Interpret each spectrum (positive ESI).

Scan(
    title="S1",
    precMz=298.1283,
    peakList=[(87.0304, 10), (96.0861, 9), (103.0506, 15), (115.0496, 11), (120.0818, 29, "C8H10N+"), (121.0833, 8), (127.0538, 8, "C10H7+"), (131.0587, 13), (132.0760, 35), (145.0762, 9), (156.0786, 16, "C11H10N+"), (162.0913, 41, "C10H12NO+"), (169.1564, 8), (174.0419, 9), (220.0972, 26, "C12H14NO3+ loss of C2H6O3"), (231.0212, 8), (234.1132, 64, "C13H16NO3+ loss of CH2O2 + H2O"), (245.7429, 10), (262.1037, 24, "C14H16NO4+ loss of 2 H2O"), (280.1178, 100, "C14H18NO5+ loss of H2O"), (281.1168, 16), (298.1286, 8, "precursor")]
)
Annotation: Best ion formula, uncertain: C14H20NO6+. Estimated probability 0.82. Retention time: 0.6 min.

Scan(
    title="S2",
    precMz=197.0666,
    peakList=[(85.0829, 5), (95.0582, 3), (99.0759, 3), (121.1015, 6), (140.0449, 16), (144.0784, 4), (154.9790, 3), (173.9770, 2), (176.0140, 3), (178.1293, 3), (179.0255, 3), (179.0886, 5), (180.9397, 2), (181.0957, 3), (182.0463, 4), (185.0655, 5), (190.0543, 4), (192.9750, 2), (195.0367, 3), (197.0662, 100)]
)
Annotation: Tentatively 1,7-dimethyluric acid, Cn1c(=O)[nH]c2[nH]c(=O)n(C)c2c1=O or a related isomer (C7H8N4O3, [M+H]+). Retention time: 0.7 min.

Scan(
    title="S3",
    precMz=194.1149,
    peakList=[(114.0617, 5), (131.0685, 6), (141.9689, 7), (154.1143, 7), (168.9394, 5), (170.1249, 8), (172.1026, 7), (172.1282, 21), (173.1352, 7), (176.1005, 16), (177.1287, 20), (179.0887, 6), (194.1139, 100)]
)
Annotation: The ion is C9H17NNaO2+. This ion alone may not settle the call. Retention time: 1.1 min.

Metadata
Organism: Homo sapiens
MS platform: maXis
Sample: clinical group: liver cirrhosis; extract: methanol-water (1:1); method: reverse phase C18, ESI positive, maXis II; material: feces
Study: twin study
Repository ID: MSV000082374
